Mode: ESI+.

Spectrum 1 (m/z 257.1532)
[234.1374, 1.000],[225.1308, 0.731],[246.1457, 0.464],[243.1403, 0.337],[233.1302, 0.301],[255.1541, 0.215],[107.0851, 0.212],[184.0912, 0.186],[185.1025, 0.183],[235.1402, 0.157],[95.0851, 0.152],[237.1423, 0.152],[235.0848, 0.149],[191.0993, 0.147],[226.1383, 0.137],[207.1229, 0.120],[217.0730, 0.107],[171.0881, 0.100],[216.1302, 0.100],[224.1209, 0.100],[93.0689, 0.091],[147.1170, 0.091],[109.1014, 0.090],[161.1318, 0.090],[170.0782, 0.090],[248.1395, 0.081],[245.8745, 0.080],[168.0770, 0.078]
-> Low-mass fragments fit 161.1318 C12H17+, 147.1170 C11H15+, 109.1014 C8H13+, 107.0851 C8H11+, 95.0851 C7H11+, 93.0689 C7H9+. Formula: undetermined. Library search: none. It comes off at 389 s.

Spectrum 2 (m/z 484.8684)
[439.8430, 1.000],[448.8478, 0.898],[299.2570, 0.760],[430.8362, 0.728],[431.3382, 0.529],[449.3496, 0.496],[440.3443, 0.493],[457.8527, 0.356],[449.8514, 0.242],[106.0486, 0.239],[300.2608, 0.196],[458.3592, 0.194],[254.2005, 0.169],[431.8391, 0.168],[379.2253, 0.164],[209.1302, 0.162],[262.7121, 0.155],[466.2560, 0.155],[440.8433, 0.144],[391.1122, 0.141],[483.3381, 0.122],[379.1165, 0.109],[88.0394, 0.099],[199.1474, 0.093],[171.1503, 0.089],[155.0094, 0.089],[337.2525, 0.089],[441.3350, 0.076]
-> Mass differences fit 2 H2O to 448.8478, 3 H2O to 430.8362. Low-mass fragments fit 106.0486 C3H8NO3+, 88.0394 C3H6NO2+. Formula: undetermined. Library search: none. It comes off at 393 s.

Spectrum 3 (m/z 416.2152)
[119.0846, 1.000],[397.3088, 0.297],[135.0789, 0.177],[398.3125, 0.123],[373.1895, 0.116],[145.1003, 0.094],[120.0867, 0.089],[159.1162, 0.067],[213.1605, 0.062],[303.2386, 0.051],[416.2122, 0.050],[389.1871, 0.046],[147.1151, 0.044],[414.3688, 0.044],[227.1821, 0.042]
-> Low-mass fragments fit 159.1162 C12H15+, 145.1003 C11H13+, 119.0846 C9H11+. Formula: undetermined. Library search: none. It comes off at 394 s.

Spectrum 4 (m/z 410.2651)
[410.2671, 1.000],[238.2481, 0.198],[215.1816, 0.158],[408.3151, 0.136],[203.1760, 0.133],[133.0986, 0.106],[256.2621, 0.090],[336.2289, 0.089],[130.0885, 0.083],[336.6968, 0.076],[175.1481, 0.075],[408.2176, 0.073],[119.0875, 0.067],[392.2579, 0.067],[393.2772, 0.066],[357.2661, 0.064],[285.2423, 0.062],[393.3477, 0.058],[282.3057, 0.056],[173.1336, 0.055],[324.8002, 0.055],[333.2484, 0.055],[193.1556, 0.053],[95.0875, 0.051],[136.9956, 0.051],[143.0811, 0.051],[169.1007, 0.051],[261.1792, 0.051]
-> Low-mass fragments fit 169.1007 C13H13+. Formula: undetermined. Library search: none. It comes off at 396 s.

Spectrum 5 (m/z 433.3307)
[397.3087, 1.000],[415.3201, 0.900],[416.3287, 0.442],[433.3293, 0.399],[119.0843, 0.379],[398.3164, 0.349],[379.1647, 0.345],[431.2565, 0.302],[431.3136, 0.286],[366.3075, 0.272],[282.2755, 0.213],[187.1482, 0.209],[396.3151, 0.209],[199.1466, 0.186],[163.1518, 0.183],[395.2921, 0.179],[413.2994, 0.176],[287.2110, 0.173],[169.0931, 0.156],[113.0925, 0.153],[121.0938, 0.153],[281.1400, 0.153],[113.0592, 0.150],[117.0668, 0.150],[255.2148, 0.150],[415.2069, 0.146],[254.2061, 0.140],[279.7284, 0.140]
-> Composition C27H45O4+; not identified further. It comes off at 396 s.

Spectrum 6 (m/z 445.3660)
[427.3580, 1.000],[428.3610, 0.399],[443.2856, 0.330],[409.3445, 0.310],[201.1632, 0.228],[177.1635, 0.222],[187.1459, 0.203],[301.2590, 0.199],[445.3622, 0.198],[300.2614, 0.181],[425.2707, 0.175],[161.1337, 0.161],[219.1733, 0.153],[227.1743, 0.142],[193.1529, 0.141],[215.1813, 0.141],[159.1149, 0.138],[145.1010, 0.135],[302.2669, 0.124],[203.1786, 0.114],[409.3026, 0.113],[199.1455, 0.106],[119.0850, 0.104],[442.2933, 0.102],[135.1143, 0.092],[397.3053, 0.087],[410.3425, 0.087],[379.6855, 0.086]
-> Composition C29H49O3+; not identified further. It comes off at 397 s.

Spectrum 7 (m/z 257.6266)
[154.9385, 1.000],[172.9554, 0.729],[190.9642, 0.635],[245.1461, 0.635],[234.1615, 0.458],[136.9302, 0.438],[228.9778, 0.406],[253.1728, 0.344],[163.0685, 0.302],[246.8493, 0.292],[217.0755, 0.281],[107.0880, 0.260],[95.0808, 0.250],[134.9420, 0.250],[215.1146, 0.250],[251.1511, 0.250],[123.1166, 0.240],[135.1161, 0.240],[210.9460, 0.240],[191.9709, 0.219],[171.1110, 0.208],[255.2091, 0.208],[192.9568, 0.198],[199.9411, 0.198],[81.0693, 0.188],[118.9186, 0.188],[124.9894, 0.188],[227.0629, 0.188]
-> Formula: undetermined. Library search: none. It comes off at 400 s.

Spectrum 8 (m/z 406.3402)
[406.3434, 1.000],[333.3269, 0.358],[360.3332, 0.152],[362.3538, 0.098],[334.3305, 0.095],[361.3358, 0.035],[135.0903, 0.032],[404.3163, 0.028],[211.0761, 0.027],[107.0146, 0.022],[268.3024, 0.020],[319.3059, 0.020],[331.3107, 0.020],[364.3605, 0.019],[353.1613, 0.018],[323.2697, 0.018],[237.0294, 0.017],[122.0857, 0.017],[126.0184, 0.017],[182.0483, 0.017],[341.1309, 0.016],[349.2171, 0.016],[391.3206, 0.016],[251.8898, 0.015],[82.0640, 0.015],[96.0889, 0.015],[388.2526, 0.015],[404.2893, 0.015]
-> Mass differences fit CH2O2 to 360.3332. Low-mass fragments fit 135.0903 C8H11N2+. Formula: undetermined. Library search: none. It comes off at 402 s.

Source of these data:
Organism or sample type: Mus musculus
Instrument: Bruker impact HD (Q-TOF)
Study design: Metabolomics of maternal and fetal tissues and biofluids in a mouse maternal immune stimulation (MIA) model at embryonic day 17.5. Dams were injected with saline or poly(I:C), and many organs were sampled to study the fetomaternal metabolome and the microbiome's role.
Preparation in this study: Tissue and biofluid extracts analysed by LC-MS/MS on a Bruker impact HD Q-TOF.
Sample metadata: treatment: poly(I:C) (maternal immune stimulation); material: feces; time: embryonic day 17.5
Study: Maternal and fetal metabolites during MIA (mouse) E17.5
Tags: Microbiome, pregnancy, fetomaternal
